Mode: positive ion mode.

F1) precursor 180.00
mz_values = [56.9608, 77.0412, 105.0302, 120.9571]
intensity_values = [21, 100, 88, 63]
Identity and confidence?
Likely inorganic or metal-containing ion. This scan alone may not settle the call. Elutes at 308 s.

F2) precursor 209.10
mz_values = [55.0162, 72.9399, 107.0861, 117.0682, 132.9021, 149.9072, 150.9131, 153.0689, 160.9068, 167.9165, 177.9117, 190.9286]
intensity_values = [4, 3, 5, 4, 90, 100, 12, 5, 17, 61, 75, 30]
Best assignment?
Likely inorganic or metal-containing ion. Elutes at 308 s.

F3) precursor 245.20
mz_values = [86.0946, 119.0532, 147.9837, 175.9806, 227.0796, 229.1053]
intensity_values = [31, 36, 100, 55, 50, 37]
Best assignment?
Likely inorganic or metal-containing ion. This scan alone may not settle the call. Elutes at 308 s.

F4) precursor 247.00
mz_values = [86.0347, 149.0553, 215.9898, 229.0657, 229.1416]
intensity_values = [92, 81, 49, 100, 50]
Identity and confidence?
Likely inorganic or metal-containing ion. This scan alone may not settle the call. Elutes at 308 s.

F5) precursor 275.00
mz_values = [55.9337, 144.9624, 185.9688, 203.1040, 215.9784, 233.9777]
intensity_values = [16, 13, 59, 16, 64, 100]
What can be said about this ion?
Likely inorganic or metal-containing ion. This scan alone may not settle the call. Elutes at 308 s.

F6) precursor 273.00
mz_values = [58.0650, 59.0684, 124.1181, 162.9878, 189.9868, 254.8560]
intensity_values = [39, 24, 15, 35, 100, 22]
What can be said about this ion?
Likely inorganic or metal-containing ion. This scan alone may not settle the call. Elutes at 308 s.

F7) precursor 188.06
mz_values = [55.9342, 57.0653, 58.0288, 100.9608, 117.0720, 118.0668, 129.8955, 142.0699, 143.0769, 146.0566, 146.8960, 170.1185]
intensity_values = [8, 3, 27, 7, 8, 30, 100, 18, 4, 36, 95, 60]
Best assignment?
Likely inorganic or metal-containing ion. This scan alone may not settle the call. Elutes at 309 s.

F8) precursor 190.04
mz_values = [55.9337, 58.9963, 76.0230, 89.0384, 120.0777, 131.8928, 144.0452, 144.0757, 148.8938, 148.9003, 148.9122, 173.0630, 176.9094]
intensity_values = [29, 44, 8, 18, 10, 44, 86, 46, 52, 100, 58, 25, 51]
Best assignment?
Likely inorganic or metal-containing ion. This scan alone may not settle the call. Elutes at 309 s.

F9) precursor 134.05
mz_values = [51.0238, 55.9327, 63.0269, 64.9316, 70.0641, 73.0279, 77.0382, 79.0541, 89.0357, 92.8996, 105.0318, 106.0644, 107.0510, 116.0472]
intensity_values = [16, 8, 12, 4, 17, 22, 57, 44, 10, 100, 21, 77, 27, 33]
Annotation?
Likely inorganic or metal-containing ion. This scan alone may not settle the call. Elutes at 309 s.

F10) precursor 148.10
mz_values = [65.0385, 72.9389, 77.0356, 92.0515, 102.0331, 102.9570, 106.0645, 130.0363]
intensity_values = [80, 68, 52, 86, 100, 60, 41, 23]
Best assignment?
Likely inorganic or metal-containing ion. This scan alone may not settle the call. Elutes at 309 s.

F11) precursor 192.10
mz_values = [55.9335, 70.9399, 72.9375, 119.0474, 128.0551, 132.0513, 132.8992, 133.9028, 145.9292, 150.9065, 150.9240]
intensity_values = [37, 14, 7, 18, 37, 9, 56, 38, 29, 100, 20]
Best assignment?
Likely inorganic or metal-containing ion. Elutes at 309 s.

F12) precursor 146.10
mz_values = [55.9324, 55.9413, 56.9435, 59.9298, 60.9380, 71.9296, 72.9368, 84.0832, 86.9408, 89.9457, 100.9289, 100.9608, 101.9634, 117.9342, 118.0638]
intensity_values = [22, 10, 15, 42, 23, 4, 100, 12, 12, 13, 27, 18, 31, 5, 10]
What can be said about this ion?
Likely inorganic or metal-containing ion. Elutes at 309 s.

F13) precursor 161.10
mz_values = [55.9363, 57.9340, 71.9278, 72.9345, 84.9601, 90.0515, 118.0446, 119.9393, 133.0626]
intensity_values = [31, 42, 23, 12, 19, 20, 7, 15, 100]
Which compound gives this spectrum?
Likely inorganic or metal-containing ion. This scan alone may not settle the call. Elutes at 310 s.

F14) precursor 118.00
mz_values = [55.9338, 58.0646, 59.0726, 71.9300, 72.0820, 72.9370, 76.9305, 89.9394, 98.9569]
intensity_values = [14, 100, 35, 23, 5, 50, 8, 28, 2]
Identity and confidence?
Likely inorganic or metal-containing ion. Elutes at 310 s.

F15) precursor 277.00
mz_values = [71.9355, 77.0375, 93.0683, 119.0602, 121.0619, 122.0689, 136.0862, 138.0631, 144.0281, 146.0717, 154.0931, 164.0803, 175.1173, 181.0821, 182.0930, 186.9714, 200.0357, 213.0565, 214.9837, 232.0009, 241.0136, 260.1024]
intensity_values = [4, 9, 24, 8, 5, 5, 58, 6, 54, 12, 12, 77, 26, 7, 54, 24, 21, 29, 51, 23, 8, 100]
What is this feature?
Likely inorganic or metal-containing ion. This scan alone may not settle the call. Elutes at 310 s.

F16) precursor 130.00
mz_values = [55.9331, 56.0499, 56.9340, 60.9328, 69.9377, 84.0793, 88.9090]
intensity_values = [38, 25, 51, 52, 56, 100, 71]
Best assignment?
Likely inorganic or metal-containing ion. This scan alone may not settle the call. Elutes at 310 s.

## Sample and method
Organism: Mus musculus
Acquired on: ABI Sciex 5600 TripleTOF
Preparation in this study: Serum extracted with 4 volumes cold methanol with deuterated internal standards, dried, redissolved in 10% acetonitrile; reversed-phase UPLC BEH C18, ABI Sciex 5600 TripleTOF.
Treatment: none (chow diet)
Genotype: wild type
Material: serum
Run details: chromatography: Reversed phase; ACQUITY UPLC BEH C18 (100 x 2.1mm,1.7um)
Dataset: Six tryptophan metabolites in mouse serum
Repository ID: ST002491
